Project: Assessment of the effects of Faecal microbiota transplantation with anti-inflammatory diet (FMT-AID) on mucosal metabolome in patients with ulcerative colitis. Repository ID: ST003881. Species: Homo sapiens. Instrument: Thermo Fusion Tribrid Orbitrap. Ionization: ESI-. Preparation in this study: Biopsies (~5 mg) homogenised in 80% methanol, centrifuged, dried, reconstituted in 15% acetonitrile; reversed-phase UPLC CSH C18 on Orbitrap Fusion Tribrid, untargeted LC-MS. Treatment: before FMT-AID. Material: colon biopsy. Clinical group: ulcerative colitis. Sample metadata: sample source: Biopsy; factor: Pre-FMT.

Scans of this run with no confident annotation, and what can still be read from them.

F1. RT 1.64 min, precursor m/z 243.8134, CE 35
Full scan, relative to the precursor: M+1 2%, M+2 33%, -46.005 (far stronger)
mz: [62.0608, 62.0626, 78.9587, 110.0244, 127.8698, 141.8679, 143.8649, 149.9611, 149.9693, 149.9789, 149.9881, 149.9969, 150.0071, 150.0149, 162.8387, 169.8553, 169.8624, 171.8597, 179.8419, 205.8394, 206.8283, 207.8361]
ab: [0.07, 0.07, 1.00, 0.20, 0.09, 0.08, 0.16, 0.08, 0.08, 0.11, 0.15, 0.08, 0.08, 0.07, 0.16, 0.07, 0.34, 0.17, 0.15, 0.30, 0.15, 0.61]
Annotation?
Reads as inorganic or metal-containing ion. Confidence 0.80.

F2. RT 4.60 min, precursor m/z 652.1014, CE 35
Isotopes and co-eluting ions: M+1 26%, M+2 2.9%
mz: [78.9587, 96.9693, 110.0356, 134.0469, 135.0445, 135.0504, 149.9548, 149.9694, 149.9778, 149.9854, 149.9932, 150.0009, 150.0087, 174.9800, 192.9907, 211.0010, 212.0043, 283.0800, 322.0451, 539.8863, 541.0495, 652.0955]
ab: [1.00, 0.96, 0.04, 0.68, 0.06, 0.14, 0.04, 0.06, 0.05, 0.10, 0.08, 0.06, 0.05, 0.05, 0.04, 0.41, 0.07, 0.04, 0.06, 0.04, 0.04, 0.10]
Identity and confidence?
Tentatively Nc1ccn(C2OC(CO)C(OP(=O)(O)OP(=O)(O)OCC3OC(n4cnc5c(N)ncnc54)C(O)C3O)C2O)c(=O)n1 or a related isomer (C19H26N8O14P2, [M-H]-). What was isolated is the M+1 isotope of that ion. Confidence 0.52.

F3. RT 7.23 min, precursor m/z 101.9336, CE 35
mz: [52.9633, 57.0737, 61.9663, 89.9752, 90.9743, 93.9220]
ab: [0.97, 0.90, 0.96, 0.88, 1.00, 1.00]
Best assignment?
Reads as inorganic or metal-containing ion. Confidence 0.65.

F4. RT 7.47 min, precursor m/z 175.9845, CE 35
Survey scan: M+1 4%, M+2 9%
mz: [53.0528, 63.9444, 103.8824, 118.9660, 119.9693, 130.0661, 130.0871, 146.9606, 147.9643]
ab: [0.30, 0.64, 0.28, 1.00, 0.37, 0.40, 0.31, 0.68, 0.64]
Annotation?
Reads as inorganic or metal-containing ion. Confidence 0.80.

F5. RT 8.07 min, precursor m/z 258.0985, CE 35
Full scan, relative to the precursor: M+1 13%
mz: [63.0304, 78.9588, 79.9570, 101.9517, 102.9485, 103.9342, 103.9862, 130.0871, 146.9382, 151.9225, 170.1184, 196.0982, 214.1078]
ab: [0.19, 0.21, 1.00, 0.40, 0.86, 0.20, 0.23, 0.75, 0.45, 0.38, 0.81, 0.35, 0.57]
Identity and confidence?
Ion formula probably C11H16NO6-. Much of the strong signal is not assigned to this ion.

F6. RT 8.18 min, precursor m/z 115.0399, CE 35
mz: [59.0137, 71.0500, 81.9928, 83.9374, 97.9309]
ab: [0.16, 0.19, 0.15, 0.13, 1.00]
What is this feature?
No confident formula. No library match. The spectrum may be mixed.

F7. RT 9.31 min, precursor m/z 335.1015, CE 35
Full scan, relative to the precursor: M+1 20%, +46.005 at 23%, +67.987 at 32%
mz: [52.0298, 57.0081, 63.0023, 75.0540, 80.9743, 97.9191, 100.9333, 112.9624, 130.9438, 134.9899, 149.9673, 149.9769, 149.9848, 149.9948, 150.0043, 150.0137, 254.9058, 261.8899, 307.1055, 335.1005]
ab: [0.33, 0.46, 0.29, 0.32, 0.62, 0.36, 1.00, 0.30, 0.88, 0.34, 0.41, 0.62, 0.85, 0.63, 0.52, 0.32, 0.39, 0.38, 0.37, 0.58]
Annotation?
The ion is C17H16N2NaO4-. Another ion of the same compound would help confirm this. Much of the strong signal is not assigned to this ion.

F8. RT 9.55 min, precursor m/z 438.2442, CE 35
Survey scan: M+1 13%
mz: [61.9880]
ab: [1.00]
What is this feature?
Tentative formulas, best first: C20H41NO5PS- 0.20. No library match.

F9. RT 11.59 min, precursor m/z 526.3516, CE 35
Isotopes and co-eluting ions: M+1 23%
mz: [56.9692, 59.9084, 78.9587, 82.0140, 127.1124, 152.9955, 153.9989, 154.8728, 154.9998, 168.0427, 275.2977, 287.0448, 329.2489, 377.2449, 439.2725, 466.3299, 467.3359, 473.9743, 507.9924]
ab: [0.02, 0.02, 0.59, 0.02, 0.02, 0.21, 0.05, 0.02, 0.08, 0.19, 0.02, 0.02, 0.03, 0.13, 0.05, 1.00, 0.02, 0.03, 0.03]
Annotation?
Tentatively the lipid LPC O-16:0 (C24H52NO6P, [M+HCOO]-). Confidence 0.55.
Fragment ions: 78.9587: O3P- | 152.9955: C3H6O5P- | 168.0427: C4H11NO4P- | 377.2449: C19H38O5P- | 466.3299: C23H49NO6P-

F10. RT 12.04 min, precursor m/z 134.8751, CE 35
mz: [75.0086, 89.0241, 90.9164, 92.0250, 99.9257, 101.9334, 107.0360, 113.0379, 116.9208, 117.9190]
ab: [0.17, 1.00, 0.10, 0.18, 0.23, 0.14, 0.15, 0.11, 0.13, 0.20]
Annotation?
No confident formula. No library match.
